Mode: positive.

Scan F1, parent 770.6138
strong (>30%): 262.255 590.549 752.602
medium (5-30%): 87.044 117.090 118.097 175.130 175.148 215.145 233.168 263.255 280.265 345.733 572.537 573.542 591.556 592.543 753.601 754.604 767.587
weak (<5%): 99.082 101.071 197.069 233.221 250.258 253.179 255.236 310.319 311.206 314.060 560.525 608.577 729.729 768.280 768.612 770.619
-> The ion is C44H84NO9+. Retention time: 579 s.

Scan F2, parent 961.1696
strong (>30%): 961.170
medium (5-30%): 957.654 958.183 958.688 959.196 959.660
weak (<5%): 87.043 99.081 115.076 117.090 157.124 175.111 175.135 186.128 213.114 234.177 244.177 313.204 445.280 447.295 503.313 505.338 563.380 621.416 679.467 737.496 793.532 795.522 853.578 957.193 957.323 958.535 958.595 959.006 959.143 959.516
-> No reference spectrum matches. No formula scored well. Small ions: 115.076 C6H11O2+, 99.081 C6H11O+, 87.043 C4H7O2+. Retention time: 581 s.

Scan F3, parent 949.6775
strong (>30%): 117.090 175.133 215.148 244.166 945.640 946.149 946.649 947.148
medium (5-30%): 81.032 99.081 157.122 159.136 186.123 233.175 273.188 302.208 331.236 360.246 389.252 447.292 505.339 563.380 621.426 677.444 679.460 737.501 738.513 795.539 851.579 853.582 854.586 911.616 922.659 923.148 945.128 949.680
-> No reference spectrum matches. No formula scored well. Small ions: 99.081 C6H11O+. Retention time: 583 s.

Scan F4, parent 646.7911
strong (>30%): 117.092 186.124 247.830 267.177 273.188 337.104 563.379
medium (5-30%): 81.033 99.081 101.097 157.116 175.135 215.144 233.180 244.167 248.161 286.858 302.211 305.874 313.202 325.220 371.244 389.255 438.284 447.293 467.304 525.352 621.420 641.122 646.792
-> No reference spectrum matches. No formula scored well. Small ions: 117.092 C6H13O2+, 99.081 C6H11O+. Retention time: 584 s.

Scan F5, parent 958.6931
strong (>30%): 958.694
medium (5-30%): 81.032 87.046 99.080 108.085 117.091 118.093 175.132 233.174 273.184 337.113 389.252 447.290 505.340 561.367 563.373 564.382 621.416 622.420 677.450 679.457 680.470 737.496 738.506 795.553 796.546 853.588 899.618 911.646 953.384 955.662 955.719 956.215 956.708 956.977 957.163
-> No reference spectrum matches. No formula scored well. Losses from the precursor: C3H9N to 899.618. Small ions: 117.091 C6H13O2+. Retention time: 584 s.

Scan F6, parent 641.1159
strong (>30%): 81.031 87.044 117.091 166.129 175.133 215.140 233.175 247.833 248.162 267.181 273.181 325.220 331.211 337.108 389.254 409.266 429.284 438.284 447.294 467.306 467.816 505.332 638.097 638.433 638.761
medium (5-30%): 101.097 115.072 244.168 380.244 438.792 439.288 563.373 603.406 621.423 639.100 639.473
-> Tentative composition C30H25O16+. A better scan would help confirm this. Some main peaks are unassigned, so the spectrum may be mixed. Retention time: 584 s.

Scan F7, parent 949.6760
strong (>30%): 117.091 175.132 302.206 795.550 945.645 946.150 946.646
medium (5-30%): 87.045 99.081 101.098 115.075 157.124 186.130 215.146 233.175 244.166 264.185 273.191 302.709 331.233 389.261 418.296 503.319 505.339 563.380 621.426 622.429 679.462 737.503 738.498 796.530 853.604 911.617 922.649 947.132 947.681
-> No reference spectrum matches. No formula scored well. Small ions: 99.081 C6H11O+. Retention time: 584 s.

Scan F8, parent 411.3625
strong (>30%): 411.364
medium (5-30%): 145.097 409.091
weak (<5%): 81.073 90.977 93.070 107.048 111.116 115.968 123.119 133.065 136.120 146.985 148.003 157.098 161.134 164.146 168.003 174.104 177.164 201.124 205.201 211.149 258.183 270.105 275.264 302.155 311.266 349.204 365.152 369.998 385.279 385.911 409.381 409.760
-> Tentative composition C29H47O+. A better scan would help confirm this. Retention time: 584 s.

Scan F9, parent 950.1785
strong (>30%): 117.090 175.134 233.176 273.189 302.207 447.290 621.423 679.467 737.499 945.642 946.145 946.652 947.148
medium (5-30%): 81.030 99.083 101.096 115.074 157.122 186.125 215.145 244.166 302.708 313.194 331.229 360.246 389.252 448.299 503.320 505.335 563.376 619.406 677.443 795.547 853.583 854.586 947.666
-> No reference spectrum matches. No formula scored well. Small ions: 101.096 C6H13O+. Retention time: 585 s.

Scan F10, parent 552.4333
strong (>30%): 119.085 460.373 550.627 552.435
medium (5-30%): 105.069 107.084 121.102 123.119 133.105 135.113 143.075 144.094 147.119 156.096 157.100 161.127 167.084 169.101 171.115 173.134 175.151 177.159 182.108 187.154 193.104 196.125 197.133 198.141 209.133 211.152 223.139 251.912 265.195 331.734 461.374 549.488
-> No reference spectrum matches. No formula scored well. Small ions: 169.101 C13H13+, 157.100 C12H13+, 119.085 C9H11+, 105.069 C8H9+. Retention time: 585 s.

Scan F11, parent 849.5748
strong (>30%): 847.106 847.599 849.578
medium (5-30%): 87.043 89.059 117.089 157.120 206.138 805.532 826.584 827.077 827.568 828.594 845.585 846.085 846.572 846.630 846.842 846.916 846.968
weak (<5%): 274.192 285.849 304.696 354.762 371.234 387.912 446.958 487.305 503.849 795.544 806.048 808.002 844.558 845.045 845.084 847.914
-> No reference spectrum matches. No formula scored well. Losses from the precursor: 3 H2O to 795.544. Small ions: 89.059 C4H9O2+, 87.043 C4H7O2+. Retention time: 587 s.

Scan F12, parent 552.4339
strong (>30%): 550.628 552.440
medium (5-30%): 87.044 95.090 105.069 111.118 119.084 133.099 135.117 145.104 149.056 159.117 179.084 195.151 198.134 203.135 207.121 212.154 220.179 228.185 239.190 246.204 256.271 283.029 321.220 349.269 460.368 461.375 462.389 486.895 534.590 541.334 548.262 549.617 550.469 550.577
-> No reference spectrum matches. No formula scored well. Small ions: 159.117 C12H15+, 135.117 C10H15+, 105.069 C8H9+, 87.044 C4H7O2+. Retention time: 587 s.

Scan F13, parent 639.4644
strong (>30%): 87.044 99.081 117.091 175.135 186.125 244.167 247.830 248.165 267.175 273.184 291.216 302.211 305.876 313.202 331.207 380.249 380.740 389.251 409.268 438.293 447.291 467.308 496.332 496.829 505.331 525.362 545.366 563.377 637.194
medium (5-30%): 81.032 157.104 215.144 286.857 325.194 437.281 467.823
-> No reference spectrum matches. No formula scored well. Small ions: 117.091 C6H13O2+, 99.081 C6H11O+, 87.044 C4H7O2+. Retention time: 589 s.

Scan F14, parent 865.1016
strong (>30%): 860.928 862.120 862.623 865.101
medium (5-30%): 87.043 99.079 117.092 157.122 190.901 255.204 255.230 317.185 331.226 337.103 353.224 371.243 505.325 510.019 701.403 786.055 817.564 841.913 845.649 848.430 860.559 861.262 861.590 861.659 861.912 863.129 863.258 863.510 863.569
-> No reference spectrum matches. No formula scored well. Small ions: 117.092 C6H13O2+, 87.043 C4H7O2+. Retention time: 589 s.

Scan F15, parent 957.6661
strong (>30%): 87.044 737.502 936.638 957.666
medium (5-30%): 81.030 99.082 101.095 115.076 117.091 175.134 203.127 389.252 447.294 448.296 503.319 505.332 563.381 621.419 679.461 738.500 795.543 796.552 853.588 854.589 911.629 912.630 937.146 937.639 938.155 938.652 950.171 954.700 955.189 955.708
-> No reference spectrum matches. No formula scored well. Small ions: 115.076 C6H11O2+, 87.044 C4H7O2+. Retention time: 590 s.

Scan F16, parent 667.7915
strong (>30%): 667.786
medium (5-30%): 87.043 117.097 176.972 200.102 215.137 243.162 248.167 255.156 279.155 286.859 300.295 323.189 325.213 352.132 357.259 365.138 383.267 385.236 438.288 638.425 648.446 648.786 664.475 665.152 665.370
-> Likely inorganic or metal-containing ion. A better scan would help confirm this. Retention time: 591 s.

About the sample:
Organism: Homo sapiens
MS platform: maXis
Study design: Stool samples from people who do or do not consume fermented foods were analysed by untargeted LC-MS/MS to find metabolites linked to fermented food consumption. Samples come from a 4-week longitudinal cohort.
Material: feces
Data set: Danone fermentation study
